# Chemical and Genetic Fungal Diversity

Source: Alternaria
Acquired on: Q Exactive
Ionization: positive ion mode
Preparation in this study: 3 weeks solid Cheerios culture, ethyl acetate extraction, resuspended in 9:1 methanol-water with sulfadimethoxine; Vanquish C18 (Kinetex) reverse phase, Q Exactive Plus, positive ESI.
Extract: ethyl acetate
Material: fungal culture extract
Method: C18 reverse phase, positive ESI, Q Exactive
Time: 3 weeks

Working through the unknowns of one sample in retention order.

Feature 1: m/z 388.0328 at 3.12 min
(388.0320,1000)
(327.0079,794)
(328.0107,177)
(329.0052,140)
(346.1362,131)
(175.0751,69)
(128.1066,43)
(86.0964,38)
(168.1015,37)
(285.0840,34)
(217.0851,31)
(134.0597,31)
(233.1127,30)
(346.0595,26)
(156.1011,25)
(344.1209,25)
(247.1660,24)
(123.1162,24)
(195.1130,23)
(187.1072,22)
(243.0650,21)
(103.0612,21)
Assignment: Small ions: 128.1066 C7H14NO+. Formula candidates: C16H16FKN3OS2+, score 0.46.

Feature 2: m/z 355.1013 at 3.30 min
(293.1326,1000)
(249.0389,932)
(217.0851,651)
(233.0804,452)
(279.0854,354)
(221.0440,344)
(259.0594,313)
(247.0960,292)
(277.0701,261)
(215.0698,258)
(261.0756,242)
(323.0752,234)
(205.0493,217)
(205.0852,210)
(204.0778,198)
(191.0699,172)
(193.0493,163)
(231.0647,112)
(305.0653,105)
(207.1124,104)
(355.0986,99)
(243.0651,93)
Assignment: C16H19O9+; most likely C16H18O9 as [M+H]+. No structure assigned. (p = 0.96).
Assigned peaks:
- 191.0699 = C11H11O3+
- 193.0493 = C10H9O4+
- 204.0778 = C12H12O3+•
- 205.0493 = C11H9O4+
- 205.0852 = C12H13O3+
- 215.0698 = C13H11O3+
- 217.0851 = C13H13O3+
- 221.0440 = C11H9O5+
- 231.0647 = C13H11O4+
- 233.0804 = C13H13O4+
- 243.0651 = C14H11O4+
- 247.0960 = C14H15O4+
- 249.0389 = C12H9O6+
- 259.0594 = C14H11O5+ (C2H8O4 lost)
- 261.0756 = C14H13O5+ (C2H6O4 lost)
- 277.0701 = C14H13O6+ (C2H6O3 lost)
- 279.0854 = C14H15O6+ (C2H4O3 lost)
- 305.0653 = C15H13O7+ (CH6O2 lost)
- 323.0752 = C15H15O8+ (CH4O lost)
- 355.0986 = C16H19O9+ (precursor)

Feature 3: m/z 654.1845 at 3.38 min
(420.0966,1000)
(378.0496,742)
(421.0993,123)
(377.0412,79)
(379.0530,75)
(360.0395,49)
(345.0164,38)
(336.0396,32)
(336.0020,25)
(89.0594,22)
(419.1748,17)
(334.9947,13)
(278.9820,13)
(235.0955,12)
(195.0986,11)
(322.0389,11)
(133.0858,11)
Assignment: Formula candidates: C34H34NNaO9P+, score 0.08.

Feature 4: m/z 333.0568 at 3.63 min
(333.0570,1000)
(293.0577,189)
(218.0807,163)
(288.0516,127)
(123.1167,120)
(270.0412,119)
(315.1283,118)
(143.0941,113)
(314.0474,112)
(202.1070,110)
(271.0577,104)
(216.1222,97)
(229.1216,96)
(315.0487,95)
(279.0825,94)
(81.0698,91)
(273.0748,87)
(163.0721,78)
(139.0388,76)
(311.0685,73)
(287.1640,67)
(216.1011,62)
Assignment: Small ions: 139.0388 C7H7O3+, 123.1167 C9H15+, 81.0698 C6H9+.

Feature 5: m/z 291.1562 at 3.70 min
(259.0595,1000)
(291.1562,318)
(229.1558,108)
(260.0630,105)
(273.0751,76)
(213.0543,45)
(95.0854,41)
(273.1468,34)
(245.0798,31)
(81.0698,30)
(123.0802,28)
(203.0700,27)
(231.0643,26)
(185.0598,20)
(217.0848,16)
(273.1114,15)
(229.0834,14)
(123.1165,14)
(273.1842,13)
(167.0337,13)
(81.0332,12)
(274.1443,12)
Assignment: The ion is C15H24NaO4+. A better scan would help confirm this. Some main peaks are unassigned, so the spectrum may be mixed.

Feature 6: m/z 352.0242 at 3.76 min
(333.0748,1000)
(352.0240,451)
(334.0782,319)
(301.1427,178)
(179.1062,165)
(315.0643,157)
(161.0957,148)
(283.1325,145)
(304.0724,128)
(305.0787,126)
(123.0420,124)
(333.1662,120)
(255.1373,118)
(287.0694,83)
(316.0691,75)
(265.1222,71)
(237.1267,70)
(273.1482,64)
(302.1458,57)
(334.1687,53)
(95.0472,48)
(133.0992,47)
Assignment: The ion is C16H11NNaO5S+. This ion alone may not settle the call. Some main peaks are unassigned, so the spectrum may be mixed.

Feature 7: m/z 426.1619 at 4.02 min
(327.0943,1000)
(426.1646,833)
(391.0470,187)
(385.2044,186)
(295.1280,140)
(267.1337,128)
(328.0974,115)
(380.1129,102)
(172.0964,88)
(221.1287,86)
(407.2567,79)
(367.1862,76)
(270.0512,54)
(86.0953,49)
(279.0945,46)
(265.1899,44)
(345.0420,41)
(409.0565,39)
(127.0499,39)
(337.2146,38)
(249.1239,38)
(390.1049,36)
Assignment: C20H25N3NaO6+; most likely C20H25N3O6 as [M+Na]+. No structure assigned. This ion alone may not settle the call. (p = 0.73).
Assigned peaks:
- 86.0953 = C5H12N+
- 172.0964 = C8H14NO3+
- 267.1337 = C13H19N2O4+
- 270.0512 = C13H8N3O4+
- 279.0945 = C11H16N2NaO5+
- 295.1280 = C14H19N2O5+
- 327.0943 = C15H16N2NaO5+ (C5H9NO lost)
- 426.1646 = C20H25N3NaO6+ (precursor)

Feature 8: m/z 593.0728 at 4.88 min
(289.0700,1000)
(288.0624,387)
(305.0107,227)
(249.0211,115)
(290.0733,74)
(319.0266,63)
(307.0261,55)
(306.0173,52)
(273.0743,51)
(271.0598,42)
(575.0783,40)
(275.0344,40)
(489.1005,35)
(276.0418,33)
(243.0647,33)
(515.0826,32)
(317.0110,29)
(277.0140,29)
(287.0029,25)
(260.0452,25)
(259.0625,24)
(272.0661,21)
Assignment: Formula candidates: C21H25N2O14S2+, score 0.25.

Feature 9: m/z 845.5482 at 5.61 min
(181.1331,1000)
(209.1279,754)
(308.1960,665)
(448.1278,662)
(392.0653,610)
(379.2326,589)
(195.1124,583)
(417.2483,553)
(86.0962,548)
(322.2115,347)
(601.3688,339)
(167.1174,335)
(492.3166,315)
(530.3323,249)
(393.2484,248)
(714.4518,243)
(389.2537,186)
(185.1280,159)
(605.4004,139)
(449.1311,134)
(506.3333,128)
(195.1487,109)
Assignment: Small ions: 167.1174 C9H15N2O+, 86.0962 C5H12N+.

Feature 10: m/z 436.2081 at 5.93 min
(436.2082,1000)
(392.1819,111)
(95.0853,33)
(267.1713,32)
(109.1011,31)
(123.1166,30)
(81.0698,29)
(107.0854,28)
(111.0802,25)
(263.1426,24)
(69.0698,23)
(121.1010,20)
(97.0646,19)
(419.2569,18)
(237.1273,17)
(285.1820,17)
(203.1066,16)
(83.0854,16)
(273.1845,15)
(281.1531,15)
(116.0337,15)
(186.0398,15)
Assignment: Small ions: 123.1166 C9H15+, 121.1010 C9H13+, 116.0337 C4H6NO3+, 111.0802 C7H11O+, 109.1011 C8H13+, 107.0854 C8H11+, 97.0646 C6H9O+, 95.0853 C7H11+, 83.0854 C6H11+, 81.0698 C6H9+, 69.0698 C5H9+. Formula candidates: C19H35NO8P+, score 0.15.

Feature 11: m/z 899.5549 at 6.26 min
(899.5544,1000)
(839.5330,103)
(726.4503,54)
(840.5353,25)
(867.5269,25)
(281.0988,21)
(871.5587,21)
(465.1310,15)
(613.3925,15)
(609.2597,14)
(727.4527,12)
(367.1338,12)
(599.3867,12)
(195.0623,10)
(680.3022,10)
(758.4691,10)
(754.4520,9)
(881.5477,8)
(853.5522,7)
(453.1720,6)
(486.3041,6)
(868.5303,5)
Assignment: Mass differences fit CO to 871.5587, CH4O to 867.5269, C2H4O2 to 839.5330.

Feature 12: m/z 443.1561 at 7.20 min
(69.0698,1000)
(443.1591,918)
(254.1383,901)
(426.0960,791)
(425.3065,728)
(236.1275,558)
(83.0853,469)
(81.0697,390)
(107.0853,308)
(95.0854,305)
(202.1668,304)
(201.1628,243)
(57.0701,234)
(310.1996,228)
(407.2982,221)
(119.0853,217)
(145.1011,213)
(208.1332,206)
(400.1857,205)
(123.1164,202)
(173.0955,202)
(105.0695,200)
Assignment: Small ions: 145.1011 C11H13+, 123.1164 C9H15+, 119.0853 C9H11+, 107.0853 C8H11+, 105.0695 C8H9+, 95.0854 C7H11+, 83.0853 C6H11+, 81.0697 C6H9+, 69.0698 C5H9+, 57.0701 C4H9+.

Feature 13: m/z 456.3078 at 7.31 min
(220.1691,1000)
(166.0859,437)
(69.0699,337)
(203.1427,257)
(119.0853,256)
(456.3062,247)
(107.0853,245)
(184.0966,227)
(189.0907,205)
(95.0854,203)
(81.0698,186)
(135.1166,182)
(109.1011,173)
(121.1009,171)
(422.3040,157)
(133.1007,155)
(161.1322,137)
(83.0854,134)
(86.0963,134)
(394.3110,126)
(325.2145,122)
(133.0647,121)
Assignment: Ion formula probably C28H42NO4+. A better scan would help confirm this. (p = 0.54).
Assigned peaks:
- 69.0699 = C5H9+
- 81.0698 = C6H9+
- 83.0854 = C6H11+
- 86.0963 = C5H12N+
- 95.0854 = C7H11+
- 107.0853 = C8H11+
- 109.1011 = C8H13+
- 119.0853 = C9H11+
- 121.1009 = C9H13+
- 133.0647 = C9H9O+
- 133.1007 = C10H13+
- 135.1166 = C10H15+
- 161.1322 = C12H17+
- 166.0859 = C9H12NO2+
- 184.0966 = C9H14NO3+
- 189.0907 = C12H13O2+
- 203.1427 = C14H19O+
- 220.1691 = C14H22NO+
- 325.2145 = C22H29O2+
- 394.3110 = C27H40NO+ (CH2O3 lost)
- 456.3062 = C28H42NO4+ (precursor)

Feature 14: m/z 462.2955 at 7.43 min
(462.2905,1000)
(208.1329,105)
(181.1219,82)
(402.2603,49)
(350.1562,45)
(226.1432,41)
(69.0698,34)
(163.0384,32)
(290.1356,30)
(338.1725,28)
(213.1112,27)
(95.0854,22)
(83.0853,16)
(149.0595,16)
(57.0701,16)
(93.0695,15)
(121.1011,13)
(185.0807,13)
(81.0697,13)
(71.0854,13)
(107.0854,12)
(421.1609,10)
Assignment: Small ions: 121.1011 C9H13+, 107.0854 C8H11+, 95.0854 C7H11+, 93.0695 C7H9+, 83.0853 C6H11+, 81.0697 C6H9+, 71.0854 C5H11+, 69.0698 C5H9+, 57.0701 C4H9+.
